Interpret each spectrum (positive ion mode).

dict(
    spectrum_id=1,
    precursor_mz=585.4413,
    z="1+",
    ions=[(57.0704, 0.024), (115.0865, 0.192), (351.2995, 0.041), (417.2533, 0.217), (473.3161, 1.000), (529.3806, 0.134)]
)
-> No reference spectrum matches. No formula scored well. Neutral losses: C4H8 to 529.3806. Fragments with one fitting formula: 115.0865 C5H11N2O+. tR 1598 s.

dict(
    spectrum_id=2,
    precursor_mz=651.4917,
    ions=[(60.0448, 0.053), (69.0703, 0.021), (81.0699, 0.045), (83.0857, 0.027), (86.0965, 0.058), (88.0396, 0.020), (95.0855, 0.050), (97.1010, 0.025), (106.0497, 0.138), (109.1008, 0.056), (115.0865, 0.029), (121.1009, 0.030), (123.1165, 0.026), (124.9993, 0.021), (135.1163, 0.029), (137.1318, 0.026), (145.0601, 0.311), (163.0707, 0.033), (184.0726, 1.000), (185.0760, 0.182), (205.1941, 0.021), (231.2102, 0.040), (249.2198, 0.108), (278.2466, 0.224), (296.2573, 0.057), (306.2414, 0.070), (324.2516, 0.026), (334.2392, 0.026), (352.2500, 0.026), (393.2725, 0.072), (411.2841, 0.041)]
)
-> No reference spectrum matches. No formula scored well. Fragments with one fitting formula: 145.0601 C5H9N2O3+, 109.1008 C8H13+, 106.0497 C3H8NO3+, 95.0855 C7H11+, 86.0965 C5H12N+, 60.0448 C2H6NO+. tR 1611 s.

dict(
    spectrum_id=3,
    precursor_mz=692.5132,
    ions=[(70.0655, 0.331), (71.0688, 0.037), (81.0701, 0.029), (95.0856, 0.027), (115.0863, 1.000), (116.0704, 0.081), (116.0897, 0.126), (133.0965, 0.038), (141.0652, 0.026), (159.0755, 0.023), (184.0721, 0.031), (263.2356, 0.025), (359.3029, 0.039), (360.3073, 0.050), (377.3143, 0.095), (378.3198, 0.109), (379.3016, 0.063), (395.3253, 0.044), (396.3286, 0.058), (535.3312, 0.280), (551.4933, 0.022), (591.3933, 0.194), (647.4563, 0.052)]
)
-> Ion formula probably C37H71N3NaO7+. Another ion of the same compound would help confirm this. tR 1595 s.
Fragment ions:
70.0655 C4H8N+
115.0863 C5H11N2O+
116.0704 C5H10NO2+
378.3198 C20H44NO5+
395.3253 C23H43N2O3+

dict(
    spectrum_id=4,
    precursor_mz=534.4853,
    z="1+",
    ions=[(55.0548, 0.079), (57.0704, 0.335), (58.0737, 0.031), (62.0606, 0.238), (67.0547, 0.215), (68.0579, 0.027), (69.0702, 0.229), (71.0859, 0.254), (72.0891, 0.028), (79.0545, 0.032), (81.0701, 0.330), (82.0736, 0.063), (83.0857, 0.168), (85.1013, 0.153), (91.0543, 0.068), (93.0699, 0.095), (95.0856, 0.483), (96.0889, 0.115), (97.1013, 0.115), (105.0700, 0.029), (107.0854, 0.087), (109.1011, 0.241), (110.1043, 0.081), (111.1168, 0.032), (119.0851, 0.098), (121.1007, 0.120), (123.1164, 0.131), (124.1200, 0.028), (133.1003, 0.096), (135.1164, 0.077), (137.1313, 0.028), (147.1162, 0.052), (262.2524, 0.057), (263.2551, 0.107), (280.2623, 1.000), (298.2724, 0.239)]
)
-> Likely formula C34H63NO3 ([M+H]+, ion C34H64NO3+). tR 1609 s.
Fragment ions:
55.0548 C4H7+
57.0704 C4H9+
62.0606 C2H8NO+
67.0547 C5H7+
69.0702 C5H9+
71.0859 C5H11+
81.0701 C6H9+
83.0857 C6H11+
85.1013 C6H13+
91.0543 C7H7+
93.0699 C7H9+
95.0856 C7H11+
97.1013 C7H13+
107.0854 C8H11+
109.1011 C8H13+
119.0851 C9H11+
121.1007 C9H13+
123.1164 C9H15+
133.1003 C10H13+
135.1164 C10H15+
147.1162 C11H15+
262.2524 C18H32N+
280.2623 C18H34NO+
298.2724 C18H36NO2+

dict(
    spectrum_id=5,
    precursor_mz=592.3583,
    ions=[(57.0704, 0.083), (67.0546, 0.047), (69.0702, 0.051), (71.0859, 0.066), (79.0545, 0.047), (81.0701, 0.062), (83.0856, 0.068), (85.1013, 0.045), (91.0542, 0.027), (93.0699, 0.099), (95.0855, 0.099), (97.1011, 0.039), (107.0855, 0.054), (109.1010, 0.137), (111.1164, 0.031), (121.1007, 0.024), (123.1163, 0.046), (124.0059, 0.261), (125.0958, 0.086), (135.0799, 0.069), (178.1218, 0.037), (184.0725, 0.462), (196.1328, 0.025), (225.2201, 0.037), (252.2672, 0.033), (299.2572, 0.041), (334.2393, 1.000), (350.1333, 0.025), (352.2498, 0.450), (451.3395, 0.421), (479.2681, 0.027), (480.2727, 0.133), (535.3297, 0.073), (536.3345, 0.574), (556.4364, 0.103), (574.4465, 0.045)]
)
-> Ion formula probably C29H55NO9P+. This scan alone may not settle the call. tR 1595 s.

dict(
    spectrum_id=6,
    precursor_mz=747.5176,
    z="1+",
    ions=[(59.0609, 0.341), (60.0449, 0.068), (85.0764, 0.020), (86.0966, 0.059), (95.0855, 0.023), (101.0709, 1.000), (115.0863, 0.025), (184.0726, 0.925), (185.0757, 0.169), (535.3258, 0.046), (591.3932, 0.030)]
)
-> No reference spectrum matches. No formula scored well. Fragments with one fitting formula: 101.0709 C4H9N2O+, 86.0966 C5H12N+. tR 1620 s.

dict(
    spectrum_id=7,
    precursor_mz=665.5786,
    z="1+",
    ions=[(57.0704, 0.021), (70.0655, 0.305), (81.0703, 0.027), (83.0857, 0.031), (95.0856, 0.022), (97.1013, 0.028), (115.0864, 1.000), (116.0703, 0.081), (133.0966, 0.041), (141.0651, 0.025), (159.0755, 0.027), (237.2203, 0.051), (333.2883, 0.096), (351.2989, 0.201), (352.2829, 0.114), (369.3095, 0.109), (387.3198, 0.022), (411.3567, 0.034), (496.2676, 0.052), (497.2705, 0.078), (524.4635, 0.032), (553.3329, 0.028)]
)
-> Likely formula C40H76N2O5 ([M+H]+, ion C40H77N2O5+). Class: Carboxylic acids and derivatives. tR 1611 s.
Candidates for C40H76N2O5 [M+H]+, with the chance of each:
CCCCCCCCCCCCCC(CC(=O)NC(CCCN)C(=O)O)OC(=O)CCCCCCCCCC1CC1CCCCCC, p=18%
CCCCCCC=CCCCCCCCC(=O)OC(CCCCCCCCCC)CCCCCCCC(=O)NC(CCCN)C(=O)O, p=8%
CCCCCCCCCC=CCCCCCCCC(=O)OC(CCCCCCCC)CCCCCCC(=O)NC(CCCN)C(=O)O, p=7%
none of these, p=67%
Fragment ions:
70.0655 C4H8N+
115.0864 C5H11N2O+
116.0703 C5H10NO2+
133.0966 C5H13N2O2+
237.2203 C16H29O+
333.2883 C21H37N2O+
351.2989 C21H39N2O2+
352.2829 C21H38NO3+
369.3095 C21H41N2O3+

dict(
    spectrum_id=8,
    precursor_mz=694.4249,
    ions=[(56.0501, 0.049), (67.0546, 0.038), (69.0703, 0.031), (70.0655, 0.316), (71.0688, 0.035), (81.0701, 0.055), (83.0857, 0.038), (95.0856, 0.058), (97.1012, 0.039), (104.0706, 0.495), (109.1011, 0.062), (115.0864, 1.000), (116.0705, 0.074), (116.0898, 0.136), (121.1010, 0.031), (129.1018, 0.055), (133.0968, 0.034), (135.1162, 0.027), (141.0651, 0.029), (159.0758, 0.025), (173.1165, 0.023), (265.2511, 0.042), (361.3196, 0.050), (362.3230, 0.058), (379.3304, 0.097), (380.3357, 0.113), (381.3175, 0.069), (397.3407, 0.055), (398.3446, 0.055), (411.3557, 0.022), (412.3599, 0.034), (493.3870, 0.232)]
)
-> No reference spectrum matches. No formula scored well. Fragments with one fitting formula: 129.1018 C6H13N2O+, 116.0705 C5H10NO2+, 115.0864 C5H11N2O+, 109.1011 C8H13+, 104.0706 C4H10NO2+, 95.0856 C7H11+, 81.0701 C6H9+, 70.0655 C4H8N+. tR 1600 s.

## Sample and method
Organism: Exiguobacterium oxidotolerans
Mass spectrometer: Q Exactive Plus
Preparation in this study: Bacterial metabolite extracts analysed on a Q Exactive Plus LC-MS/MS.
Run details: material: bacterial metabolite extract; setting: Wadden Sea isolate
Study: microbeMASST submission MPI Bremen
